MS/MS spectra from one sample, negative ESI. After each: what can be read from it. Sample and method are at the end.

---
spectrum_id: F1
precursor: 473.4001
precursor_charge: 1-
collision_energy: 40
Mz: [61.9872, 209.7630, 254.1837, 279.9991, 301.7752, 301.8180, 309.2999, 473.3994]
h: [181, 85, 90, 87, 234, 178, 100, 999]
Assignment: Tentative composition C31H53O3-. This scan alone may not settle the call. Observed at 7.1 min.

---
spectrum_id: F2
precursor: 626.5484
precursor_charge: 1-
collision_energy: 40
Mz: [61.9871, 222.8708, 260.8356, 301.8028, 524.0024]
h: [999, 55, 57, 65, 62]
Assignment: Reads as inorganic or metal-containing ion. Observed at 7.1 min.

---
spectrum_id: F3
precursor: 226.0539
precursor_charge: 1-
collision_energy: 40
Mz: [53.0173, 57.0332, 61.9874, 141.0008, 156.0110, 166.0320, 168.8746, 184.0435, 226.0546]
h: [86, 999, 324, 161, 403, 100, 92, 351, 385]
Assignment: Tentative composition C10H12NO3S-. The call may need more than this one scan. Observed at 7.1 min.

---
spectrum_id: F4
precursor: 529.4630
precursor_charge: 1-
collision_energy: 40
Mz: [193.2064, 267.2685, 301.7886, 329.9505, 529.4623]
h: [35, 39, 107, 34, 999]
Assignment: Tentative composition C35H61O3-. Observed at 7.1 min.

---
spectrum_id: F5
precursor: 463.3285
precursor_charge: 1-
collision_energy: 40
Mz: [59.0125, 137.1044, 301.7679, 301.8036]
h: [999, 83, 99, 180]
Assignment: Tentative composition C24H47O8-. This scan alone may not settle the call. Observed at 7.1 min.

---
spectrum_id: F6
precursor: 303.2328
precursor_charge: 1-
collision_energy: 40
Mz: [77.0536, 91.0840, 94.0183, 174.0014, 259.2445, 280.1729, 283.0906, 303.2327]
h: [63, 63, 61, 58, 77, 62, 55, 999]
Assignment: Tentative composition C20H31O2-. Observed at 7.1 min.

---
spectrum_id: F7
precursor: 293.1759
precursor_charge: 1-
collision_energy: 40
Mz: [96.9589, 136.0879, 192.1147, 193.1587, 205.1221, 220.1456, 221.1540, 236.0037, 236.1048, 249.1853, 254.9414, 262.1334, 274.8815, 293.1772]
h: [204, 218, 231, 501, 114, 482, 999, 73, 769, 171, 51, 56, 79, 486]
annotation: [null, null, "C12H16O2-•", null, null, null, "C14H21O2- (loss of C3H4O2)", null, "C13H16O4-•", "C16H25O2- (loss of CO2)", null, null, null, "C17H25O4- precursor"]
Assignment: Tentative composition C17H25O4-. The call may need more than this one scan. Observed at 7.1 min.

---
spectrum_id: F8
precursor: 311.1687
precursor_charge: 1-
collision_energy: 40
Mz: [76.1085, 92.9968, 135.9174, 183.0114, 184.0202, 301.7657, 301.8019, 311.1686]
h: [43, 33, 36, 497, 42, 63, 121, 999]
annotation: [null, null, null, "C8H7O3S- (loss of C9H20)", null, null, null, "C17H27O3S- precursor"]
Assignment: C17H27O3S-; most likely C17H28O3S as [M-H]-. No structure assigned. Class: Benzene and substituted derivatives. This scan alone may not settle the call. Observed at 7.1 min.
Candidates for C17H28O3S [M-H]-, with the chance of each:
- 4-undecan-2-ylbenzenesulfonic acid, CCCCCCCCCC(C)c1ccc(S(=O)(=O)O)cc1, p=7%
- 4-undecan-3-ylbenzenesulfonic acid, CCCCCCCCC(CC)c1ccc(S(=O)(=O)O)cc1, p=5%
- something else, p=88%

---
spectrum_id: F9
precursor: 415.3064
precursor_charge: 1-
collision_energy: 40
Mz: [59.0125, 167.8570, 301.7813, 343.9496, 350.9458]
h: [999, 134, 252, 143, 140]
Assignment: Tentative composition C23H43O6-. Observed at 7.1 min.

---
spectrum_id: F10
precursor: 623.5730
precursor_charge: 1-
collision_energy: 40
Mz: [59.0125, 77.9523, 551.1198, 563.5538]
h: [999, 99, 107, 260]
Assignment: Tentative composition C38H75N2O4-. This scan alone may not settle the call. Observed at 7.1 min.

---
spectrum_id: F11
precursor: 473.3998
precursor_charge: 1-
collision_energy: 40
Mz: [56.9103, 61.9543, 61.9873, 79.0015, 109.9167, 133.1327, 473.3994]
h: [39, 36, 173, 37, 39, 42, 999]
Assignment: Tentative composition C31H53O3-. This scan alone may not settle the call. Observed at 7.1 min.

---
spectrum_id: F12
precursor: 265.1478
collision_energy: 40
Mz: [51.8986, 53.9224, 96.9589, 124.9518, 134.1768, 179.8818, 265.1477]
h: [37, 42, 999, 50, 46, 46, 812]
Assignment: Tentative composition C12H25O4S-. Observed at 7.1 min.

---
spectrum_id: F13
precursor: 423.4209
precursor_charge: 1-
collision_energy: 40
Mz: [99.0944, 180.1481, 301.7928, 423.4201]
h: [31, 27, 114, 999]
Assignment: Tentative composition C28H55O2-. Observed at 7.2 min.

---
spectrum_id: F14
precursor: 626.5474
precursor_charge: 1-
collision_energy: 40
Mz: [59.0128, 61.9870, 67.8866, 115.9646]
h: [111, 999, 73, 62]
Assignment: Reads as inorganic or metal-containing ion. Observed at 7.2 min.

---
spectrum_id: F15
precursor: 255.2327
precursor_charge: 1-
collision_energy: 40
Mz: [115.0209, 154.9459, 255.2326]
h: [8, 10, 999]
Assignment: Tentative composition C16H31O2-. This scan alone may not settle the call. Observed at 7.2 min.

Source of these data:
Instrument: Thermo Q Exactive HF hybrid Orbitrap
Run type: blank
Dataset: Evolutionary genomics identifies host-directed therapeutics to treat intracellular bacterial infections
